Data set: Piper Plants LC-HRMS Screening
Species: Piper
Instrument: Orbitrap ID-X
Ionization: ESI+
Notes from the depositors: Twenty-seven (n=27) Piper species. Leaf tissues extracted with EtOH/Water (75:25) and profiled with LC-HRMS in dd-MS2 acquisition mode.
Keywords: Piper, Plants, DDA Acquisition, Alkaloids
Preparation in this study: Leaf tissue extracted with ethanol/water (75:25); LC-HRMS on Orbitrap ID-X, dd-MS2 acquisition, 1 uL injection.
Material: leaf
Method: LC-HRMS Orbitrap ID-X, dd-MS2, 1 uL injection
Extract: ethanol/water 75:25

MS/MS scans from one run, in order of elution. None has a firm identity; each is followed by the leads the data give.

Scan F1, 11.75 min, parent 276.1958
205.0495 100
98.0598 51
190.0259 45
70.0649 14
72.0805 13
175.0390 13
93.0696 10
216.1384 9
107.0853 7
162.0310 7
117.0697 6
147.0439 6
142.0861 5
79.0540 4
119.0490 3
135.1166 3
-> Best ion formula, uncertain: C17H26NO2+. Much of the strong signal is not assigned to this ion.

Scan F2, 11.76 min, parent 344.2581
72.0806 100 C4H10N+
86.0962 59 C5H12N+
98.0598 52 C5H8NO+
136.0475 30
135.0440 29 C8H7O2+
87.0995 27
176.0789 23
177.0814 22
112.0756 19 C6H10NO+
70.0649 17 C4H8N+
154.1227 14 C9H16NO+ loss of C13H18O
91.0540 14 C7H7+
137.0494 14
175.0753 13 C11H11O2+ loss of C11H23N
93.0696 13 C7H9+
155.1261 12
113.0791 11
69.0697 11 C5H9+
-> Best ion formula, uncertain: C22H34NO2+. Confidence 0.83.

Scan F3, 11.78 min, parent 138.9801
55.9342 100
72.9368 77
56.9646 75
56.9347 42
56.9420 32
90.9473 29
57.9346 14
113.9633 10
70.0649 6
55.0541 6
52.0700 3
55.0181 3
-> Reads as inorganic or metal-containing ion. Confidence 0.80.

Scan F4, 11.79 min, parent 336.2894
86.0967 100 C5H12N+
112.0762 80 C6H10NO+
69.0701 27 C5H9+
318.2814 25
84.0811 23 C5H10N+
81.0701 22 C6H9+
67.0544 20 C5H7+
95.0860 16 C7H11+
109.1018 11 C8H13+
107.0861 11 C8H11+
93.0703 9 C7H9+
121.1017 7 C9H13+
79.0542 7 C6H7+
138.0919 6 C8H12NO+ loss of C13H26O
154.1239 5
84.0760 5
135.1181 4
249.1840 4
-> Tentatively the lipid FA 16:2;O amide of piperidine (C21H37NO2, [M+H]+). Confidence 0.57.

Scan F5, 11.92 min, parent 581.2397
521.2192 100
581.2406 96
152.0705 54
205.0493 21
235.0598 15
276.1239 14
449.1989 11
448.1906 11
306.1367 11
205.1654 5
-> Mass differences fit C2H4O2 to 521.2192. Fragments with one fitting formula: 152.0705 C8H10NO2+.

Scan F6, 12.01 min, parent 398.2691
135.0440 100 C8H7O2+
86.0962 66 C5H12N+
98.0962 41 C6H12N+
84.0806 23 C5H10N+
112.0755 20 C6H10NO+
161.0595 11 C10H9O2+
398.2692 7 C25H36NO3+ precursor
69.0695 6 C5H9+
175.0753 5 C11H11O2+
72.0805 5 C4H10N+
313.1806 5
81.0697 5 C6H9+
131.0497 4 C9H7O+
276.2337 4
81.0185 4
115.9641 4
126.0912 3
157.0654 3
-> Tentatively O=C(C=CCCCCCCCCC=Cc1ccc2c(c1)OCO2)N1CCCCC1 or a related isomer (C25H35NO3, [M+H]+). Confidence 0.53.
Possible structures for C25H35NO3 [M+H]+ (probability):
  O=C(C=CCCCCCCCCC=Cc1ccc2c(c1)OCO2)N1CCCCC1, p=0.29
  none of these, p=0.71

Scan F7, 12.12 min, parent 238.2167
112.0755 100 C6H10NO+ loss of C9H18
69.0697 77 C5H9+ loss of C10H19NO
86.0962 71 C5H12N+ loss of C10H16O
84.0806 12 C5H10N+ loss of C10H18O
238.2166 11 C15H28NO+ precursor
154.1225 10 C9H16NO+ loss of C6H12
168.1382 4 C10H18NO+ loss of C5H10
70.0649 4
67.0541 3
-> Tentatively the lipid FA 10:1 amide of piperidine (C15H27NO, [M+H]+). Confidence 0.71.

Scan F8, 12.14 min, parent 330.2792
72.0810 100 C4H10N+
98.0604 71 C5H8NO+
67.0544 23 C5H7+
70.0653 22 C4H8N+
81.0702 21 C6H9+
93.0703 20 C7H9+
95.0859 18 C7H11+
135.0448 17
79.0545 14 C6H7+
133.1019 12 C10H13+ loss of C12H23NO
91.0546 11 C7H7+
84.0811 11 C5H10N+
107.0860 11 C8H11+
119.0861 10 C9H11+
121.1018 9 C9H13+
105.0703 8 C8H9+
109.1017 7 C8H13+
147.1178 6
-> Tentatively the lipid FA 18:4 amide of pyrrolidine (C22H35NO, [M+H]+). Confidence 0.81.

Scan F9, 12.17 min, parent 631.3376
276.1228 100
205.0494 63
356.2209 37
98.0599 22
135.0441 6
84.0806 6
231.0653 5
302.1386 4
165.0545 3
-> Fragments with one fitting formula: 98.0599 C5H8NO+, 84.0806 C5H10N+. Tentative formulas, best first: C37H47N2O7+ (score 0.23, explains 87%).

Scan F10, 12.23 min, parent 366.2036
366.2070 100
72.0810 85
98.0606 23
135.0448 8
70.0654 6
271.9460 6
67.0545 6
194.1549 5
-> Fragments with one fitting formula: 72.0810 C4H10N+, 70.0654 C4H8N+, 67.0545 C5H7+.

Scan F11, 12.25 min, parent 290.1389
205.0495 100 C11H9O4+ loss of C5H11N
190.0259 39 C10H6O4+•
112.0756 23 C6H10NO+ loss of C10H10O3
69.0698 16 C5H9+
84.0807 9 C5H10N+
175.0390 9 C10H7O3+ loss of C6H13NO
162.0312 5
147.0441 4 C9H7O2+ loss of C7H13NO2
-> Tentatively COc1cc2c(cc1C=CC(=O)N1CCCCC1)OCO2 or a related isomer (C16H19NO4, [M+H]+). Confidence 0.52.
Possible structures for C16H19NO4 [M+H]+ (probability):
  COc1cc2c(cc1C=CC(=O)N1CCCCC1)OCO2, p=0.40
  COc1cc(C=CC(=O)N2CCCCC2)cc2c1OCO2, p=0.04
  none of these, p=0.56

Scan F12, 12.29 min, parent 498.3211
276.1227 100 C15H18NO4+
205.0493 91 C11H9O4+
98.0599 63 C5H8NO+
72.0806 22 C4H10N+
248.2005 20 C16H26NO+
328.2627 19 C22H34NO+ loss of C8H10O4
165.0544 17 C9H9O3+
70.0650 16 C4H8N+
206.1540 10 C13H20NO+
229.1950 9 C17H25+
192.1379 5 C12H18NO+
215.1799 5 C16H23+
95.0855 4 C7H11+
81.0697 4 C6H9+
257.1888 4 C18H25O+
126.0912 4
107.0855 4
123.1166 4
-> Best ion formula, uncertain: C30H44NO5+. Confidence 0.81.

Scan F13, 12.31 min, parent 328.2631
72.0810 100 C4H10N+
98.0604 88 C5H8NO+
93.0702 24 C7H9+
133.1018 24 C10H13+ loss of C12H21NO
79.0545 23 C6H7+
105.0703 22 C8H9+
70.0653 22 C4H8N+
81.0701 20 C6H9+
91.0546 19 C7H7+
119.0861 18 C9H11+
67.0544 17 C5H7+
95.0859 17 C7H11+
107.0860 15 C8H11+
131.0862 14 C10H11+ loss of C12H23NO
145.1021 13
147.1178 12
121.1018 10 C9H13+
124.0763 10 C7H10NO+
-> Tentatively the lipid FA 18:5 amide of pyrrolidine (C22H33NO, [M+H]+). Confidence 0.70.

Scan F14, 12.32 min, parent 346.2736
72.0804 100 C4H10N+
98.0960 62 C6H12N+
86.0960 53 C5H12N+
98.0597 35 C5H8NO+
99.0994 35
136.0471 30
135.0437 28 C8H7O2+
87.0994 26
93.0695 16 C7H9+
81.0695 15 C6H9+
137.0491 14
95.0851 14 C7H11+
79.0538 13 C6H7+
133.1009 12 C10H13+
67.0539 12 C5H7+
105.0695 11 C8H9+
119.0852 11 C9H11+
91.0538 11 C7H7+
-> Best ion formula, uncertain: C22H36NO2+. Confidence 0.76.

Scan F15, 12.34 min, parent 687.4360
344.2216 100 C21H30NO3+
98.0596 85 C5H8NO+
165.0542 26 C9H9O3+
276.1227 24 C15H18NO4+
379.0810 19
205.0492 17 C11H9O4+
98.0961 11 C6H12N+
86.0959 10 C5H12N+
234.1119 7 C13H16NO3+
450.1557 7
135.0438 7 C8H7O2+
344.1740 5
382.2362 4
195.0651 4
-> Likely formula C21H29NO3 ([2M+H]+, ion C42H59N2O6+). Class: Benzodioxoles. Another ion of the same compound would help confirm this. Confidence 0.84.

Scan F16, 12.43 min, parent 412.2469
165.0546 100 C9H9O3+
72.0807 63 C4H10N+
93.0698 40 C7H9+
126.0913 23 C7H12NO+
412.2460 8 C23H35NNaO4+ precursor
98.0600 7 C5H8NO+
205.0496 6 C11H9O4+
231.1019 5 C14H15O3+ loss of C9H20NNaO
260.1282 4 C15H18NO3+ loss of C8H17NaO
70.0650 3
-> Likely formula C23H35NO4 ([M+Na]+, ion C23H35NNaO4+). Class: Benzodioxoles. Another ion of the same compound would help confirm this. Confidence 0.89.

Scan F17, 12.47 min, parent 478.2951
98.0599 100 C5H8NO+
72.0807 51 C4H10N+
227.1795 35 C17H23+
326.2474 28 C22H32NO+ loss of C8H8O3
270.1853 18 C18H24NO+
70.0650 15 C4H8N+
165.0546 11 C9H9O3+
171.1169 11 C13H15+
255.1741 10 C18H23O+
258.1852 9 C17H24NO+
379.2261 9 C25H31O3+ loss of C5H9NO
185.1325 7 C14H17+
159.1167 7 C12H15+
244.1695 6 C16H22NO+
157.1010 6 C12H13+
323.1638 5 C21H23O3+ loss of C9H17NO
179.0339 5 C9H7O4+
229.1952 5 C17H25+
-> Best ion formula, uncertain: C30H40NO4+. Confidence 0.63.

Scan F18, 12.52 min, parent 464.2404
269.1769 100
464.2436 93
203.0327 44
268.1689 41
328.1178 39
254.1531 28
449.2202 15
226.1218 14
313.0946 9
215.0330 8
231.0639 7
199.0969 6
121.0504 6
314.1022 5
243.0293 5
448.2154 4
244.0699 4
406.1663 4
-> Fragments with one fitting formula: 121.0504 C5H5N4+. Tentative formulas, best first: C26H35NNaO5+ (score 0.08, explains 84%).

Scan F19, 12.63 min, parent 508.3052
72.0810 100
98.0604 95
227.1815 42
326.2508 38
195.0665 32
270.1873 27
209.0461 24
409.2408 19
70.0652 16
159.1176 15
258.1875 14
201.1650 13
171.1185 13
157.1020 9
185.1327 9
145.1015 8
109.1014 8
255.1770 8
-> Fragments with one fitting formula: 145.1015 C11H13+, 109.1014 C8H13+, 98.0604 C5H8NO+, 72.0810 C4H10N+, 70.0652 C4H8N+. Often a marker: 70.0652 (proline immonium); isomers are possible.

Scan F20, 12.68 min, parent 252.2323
98.0598 100 C5H8NO+ loss of C11H22
72.0806 64 C4H10N+ loss of C12H20O
55.0541 42 C4H7+ loss of C12H23NO
140.1069 11 C8H14NO+ loss of C8H16
252.2327 8 C16H30NO+ precursor
70.0649 8 C4H8N+ loss of C12H22O
154.1226 5 C9H16NO+ loss of C7H14
-> Tentatively the lipid FA 12:1 amide of pyrrolidine (C16H29NO, [M+H]+). Confidence 0.61.

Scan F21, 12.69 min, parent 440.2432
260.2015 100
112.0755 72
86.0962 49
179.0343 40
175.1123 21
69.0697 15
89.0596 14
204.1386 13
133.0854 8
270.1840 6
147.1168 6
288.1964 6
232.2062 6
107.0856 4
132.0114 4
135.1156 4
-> Fragments with one fitting formula: 147.1168 C11H15+, 133.0854 C6H13O3+, 112.0755 C6H10NO+, 89.0596 C4H9O2+, 86.0962 C5H12N+, 69.0697 C5H9+. Often a marker: 86.0962 (leucine or isoleucine immonium); isomers are possible.

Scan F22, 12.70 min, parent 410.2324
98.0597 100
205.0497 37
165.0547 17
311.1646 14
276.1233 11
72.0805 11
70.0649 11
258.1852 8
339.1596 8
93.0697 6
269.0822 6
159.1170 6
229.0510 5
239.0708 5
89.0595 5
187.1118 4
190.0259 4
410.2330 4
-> Tentative formulas, best first: C25H32NO4+ (score 0.85, explains 86%). Top candidate: [M+H]+ of C25H31NO4. Assuming C25H32NO4+: assigned ions: 339.1596 C21H23O4+, 311.1646 C20H23O3+, 276.1233 C15H18NO4+, 258.1852 C17H24NO+, 205.0497 C11H9O4+, 187.1118 C13H15O+, 165.0547 C9H9O3+, 159.1170 C12H15+, 98.0597 C5H8NO+, 93.0697 C7H9+, 72.0805 C4H10N+, 70.0649 C4H8N+.

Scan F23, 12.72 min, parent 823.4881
231.1016 100 C14H15O3+
412.2487 38 C25H34NO4+
165.0544 24 C9H9O3+
276.1231 12 C15H18NO4+
201.0903 10 C13H13O2+
205.0495 9 C11H9O4+
260.2004 8 C17H26NO+
173.0966 5 C12H13O+
98.0596 4 C5H8NO+
341.1736 4
-> Best ion formula, uncertain: C50H67N2O8+. Another ion of the same compound would help confirm this. Confidence 0.59.

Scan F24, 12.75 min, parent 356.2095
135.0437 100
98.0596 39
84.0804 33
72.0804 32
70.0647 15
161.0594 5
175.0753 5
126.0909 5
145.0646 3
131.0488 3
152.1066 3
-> Fragments with one fitting formula: 98.0596 C5H8NO+, 84.0804 C5H10N+, 72.0804 C4H10N+, 70.0647 C4H8N+. Often a marker: 84.0804 (lysine or pipecolate immonium); isomers are possible. Tentative formulas, best first: C15H34NO6S+ (score 0.13, explains 100%).

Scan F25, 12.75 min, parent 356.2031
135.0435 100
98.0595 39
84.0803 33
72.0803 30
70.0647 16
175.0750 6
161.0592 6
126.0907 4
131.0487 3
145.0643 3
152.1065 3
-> Fragments with one fitting formula: 98.0595 C5H8NO+, 84.0803 C5H10N+, 72.0803 C4H10N+, 70.0647 C4H8N+. Often a marker: 84.0803 (lysine or pipecolate immonium), 70.0647 (proline immonium); isomers are possible.
